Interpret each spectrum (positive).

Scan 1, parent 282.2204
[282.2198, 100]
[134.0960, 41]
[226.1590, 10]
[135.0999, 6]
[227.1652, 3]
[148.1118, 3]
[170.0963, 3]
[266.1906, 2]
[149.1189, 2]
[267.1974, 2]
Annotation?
[M+H]+ of C20H27N; best candidate, uncertain: N-phenyl-4-(2,4,4-trimethylpentan-2-yl)aniline, CC(C)(C)CC(C)(C)c1ccc(Nc2ccccc2)cc1. Likely class: Benzene and substituted derivatives. Confidence 0.51. Observed at 585 s.
Structure candidates for C20H27N [M+H]+, most likely first: 51% N-phenyl-4-(2,4,4-trimethylpentan-2-yl)aniline, CC(C)(C)CC(C)(C)c1ccc(Nc2ccccc2)cc1 | 10% DBDPA, CC(C)(C)c1ccc(Nc2ccc(C(C)(C)C)cc2)cc1 | 6% 4-(2-methylheptan-2-yl)-N-phenylaniline, CCCCCC(C)(C)c1ccc(Nc2ccccc2)cc1 | 33% none of these
Assigned peaks: 282.2198 C20H28N+ precursor | 266.1906 C19H24N+ | 226.1590 C16H20N+ | 170.0963 C12H12N+ | 148.1118 C10H14N+ | 134.0960 C9H12N+

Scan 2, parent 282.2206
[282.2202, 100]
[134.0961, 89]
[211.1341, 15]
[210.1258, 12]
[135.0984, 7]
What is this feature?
[M+H]+ of C20H27N; best candidate, uncertain: N-phenyl-4-(2,4,4-trimethylpentan-2-yl)aniline, CC(C)(C)CC(C)(C)c1ccc(Nc2ccccc2)cc1. Likely class: Benzene and substituted derivatives. Confidence 0.58. Observed at 588 s.
Structure candidates for C20H27N [M+H]+, most likely first: 58% N-phenyl-4-(2,4,4-trimethylpentan-2-yl)aniline, CC(C)(C)CC(C)(C)c1ccc(Nc2ccccc2)cc1 | 10% DBDPA, CC(C)(C)c1ccc(Nc2ccc(C(C)(C)C)cc2)cc1 | 6% 4-(2-methylheptan-2-yl)-N-phenylaniline, CCCCCC(C)(C)c1ccc(Nc2ccccc2)cc1 | 26% none of these
Assigned peaks: 282.2202 C20H28N+ precursor | 210.1258 C15H16N+ | 134.0961 C9H12N+

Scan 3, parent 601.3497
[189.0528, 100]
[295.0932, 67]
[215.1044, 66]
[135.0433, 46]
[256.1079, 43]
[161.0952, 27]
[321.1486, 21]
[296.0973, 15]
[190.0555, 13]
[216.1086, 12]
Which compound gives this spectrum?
Tentative formulas, best first: C31H54O9P+ (96% of fragment height). Observed at 636 s.

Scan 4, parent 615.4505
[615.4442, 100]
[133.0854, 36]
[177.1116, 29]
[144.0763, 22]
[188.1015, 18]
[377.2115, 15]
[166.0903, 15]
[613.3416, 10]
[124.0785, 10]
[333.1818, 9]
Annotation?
Likely formula C32H64O9 ([M+Na]+, ion C32H64NaO9+). This ion alone may not settle the call. Confidence 0.74. Observed at 642 s.
Assigned peaks: 377.2115 C16H34NaO8+

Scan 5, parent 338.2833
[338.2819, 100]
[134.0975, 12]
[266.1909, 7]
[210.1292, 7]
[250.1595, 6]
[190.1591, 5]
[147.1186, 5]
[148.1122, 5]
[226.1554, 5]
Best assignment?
Ion formula probably C24H36N+. Confidence 0.73. Observed at 648 s.
Structure candidates for C24H35N [M+H]+, most likely first: 43% CC(C)(C)CC(C)(C)c1ccc(Nc2ccc(C(C)(C)C)cc2)cc1 | 5% CC(C)(C)CC(C)(C)c1ccc(Nc2ccccc2C(C)(C)C)cc1 | 5% 2,4-ditert-butyl-N-(4-tert-butylphenyl)aniline, CC(C)(C)c1ccc(Nc2ccc(C(C)(C)C)cc2C(C)(C)C)cc1 | 4% N,4-ditert-butyl-N-(4-tert-butylphenyl)aniline, CC(C)(C)c1ccc(N(c2ccc(C(C)(C)C)cc2)C(C)(C)C)cc1 | 43% none of these
Assigned peaks: 338.2819 C24H36N+ precursor | 266.1909 C19H24N+ | 210.1292 C15H16N+ | 190.1591 C13H20N+ | 148.1122 C10H14N+ | 147.1186 C11H15+ | 134.0975 C9H12N+

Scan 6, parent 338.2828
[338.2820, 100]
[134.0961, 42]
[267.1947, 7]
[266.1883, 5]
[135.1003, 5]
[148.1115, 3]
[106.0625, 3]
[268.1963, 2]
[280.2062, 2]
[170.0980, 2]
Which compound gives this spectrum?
[M+H]+ of C24H35N, probably CC(C)(C)CC(C)(C)c1ccc(Nc2ccc(C(C)(C)C)cc2)cc1. Likely class: Benzene and substituted derivatives. Confidence 0.74. Observed at 654 s.
Structure candidates for C24H35N [M+H]+, most likely first: 74% CC(C)(C)CC(C)(C)c1ccc(Nc2ccc(C(C)(C)C)cc2)cc1 | 26% none of these
Assigned peaks: 338.2820 C24H36N+ precursor | 280.2062 C20H26N+ | 266.1883 C19H24N+ (*C(C)(C)c1ccc(Nc2ccc(C(C)(C)C)cc2)cc1) | 148.1115 C10H14N+ (*Nc1ccc(C(C)(C)C)cc1) | 134.0961 C9H12N+

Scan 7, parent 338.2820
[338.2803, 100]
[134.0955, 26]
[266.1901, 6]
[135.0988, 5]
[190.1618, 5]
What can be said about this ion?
[M+H]+ of C24H35N, probably CC(C)(C)CC(C)(C)c1ccc(Nc2ccc(C(C)(C)C)cc2)cc1. Confidence 0.72. Observed at 656 s.
Structure candidates for C24H35N [M+H]+, most likely first: 72% CC(C)(C)CC(C)(C)c1ccc(Nc2ccc(C(C)(C)C)cc2)cc1 | 28% none of these
Assigned peaks: 338.2803 C24H36N+ precursor | 266.1901 C19H24N+ (*C(C)(C)c1ccc(Nc2ccc(C(C)(C)C)cc2)cc1) | 134.0955 C9H12N+

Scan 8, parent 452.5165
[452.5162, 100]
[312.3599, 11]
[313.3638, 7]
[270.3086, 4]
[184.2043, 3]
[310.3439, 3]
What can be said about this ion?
Tentatively tris-decyl(methyl)azanium, CCCCCCCCCC[N+](C)(CCCCCCCCCC)CCCCCCCCCC or a related isomer (C31H66N, [M]+). Confidence 0.57. Observed at 669 s.
Structure candidates for C31H66N [M]+, most likely first: 57% tris-decyl(methyl)azanium, CCCCCCCCCC[N+](C)(CCCCCCCCCC)CCCCCCCCCC | 9% decyl-dimethyl-nonadecylazanium, CCCCCCCCCCCCCCCCCCC[N+](C)(C)CCCCCCCCCC | 34% none of these
Assigned peaks: 452.5162 C31H66N+ precursor | 312.3599 C21H46N+ | 310.3439 C21H44N+ | 184.2043 C12H26N+

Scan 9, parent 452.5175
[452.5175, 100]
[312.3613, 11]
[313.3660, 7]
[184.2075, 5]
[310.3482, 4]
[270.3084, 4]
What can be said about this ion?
Tentatively tris-decyl(methyl)azanium, CCCCCCCCCC[N+](C)(CCCCCCCCCC)CCCCCCCCCC or a related isomer (C31H66N, [M]+). Likely class: Organonitrogen compounds. Confidence 0.58. Observed at 670 s.
Structure candidates for C31H66N [M]+, most likely first: 58% tris-decyl(methyl)azanium, CCCCCCCCCC[N+](C)(CCCCCCCCCC)CCCCCCCCCC | 9% decyl-dimethyl-nonadecylazanium, CCCCCCCCCCCCCCCCCCC[N+](C)(C)CCCCCCCCCC | 33% none of these
Assigned peaks: 452.5175 C31H66N+ precursor | 312.3613 C21H46N+ | 310.3482 C21H44N+ | 184.2075 C12H26N+

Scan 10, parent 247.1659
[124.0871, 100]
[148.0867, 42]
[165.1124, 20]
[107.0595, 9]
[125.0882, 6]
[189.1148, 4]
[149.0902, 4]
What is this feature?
Ion formula probably C12H19N6+. Confidence 0.74. Observed at 852 s.
Assigned peaks: 165.1124 C8H13N4+ | 148.0867 C8H10N3+ | 124.0871 C6H10N3+ | 107.0595 C6H7N2+

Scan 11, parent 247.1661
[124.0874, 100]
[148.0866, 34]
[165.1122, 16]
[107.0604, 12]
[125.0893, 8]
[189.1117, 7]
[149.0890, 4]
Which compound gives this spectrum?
Ion formula probably C12H19N6+. Confidence 0.74. Observed at 855 s.
Assigned peaks: 189.1117 C10H13N4+ | 165.1122 C8H13N4+ | 148.0866 C8H10N3+ | 124.0874 C6H10N3+ | 107.0604 C6H7N2+

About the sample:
Species named by the depositors: Homo sapiens
Instrument: maXis
Material: child mattress dust
Health: no asthma
Dataset: Mattress Dust
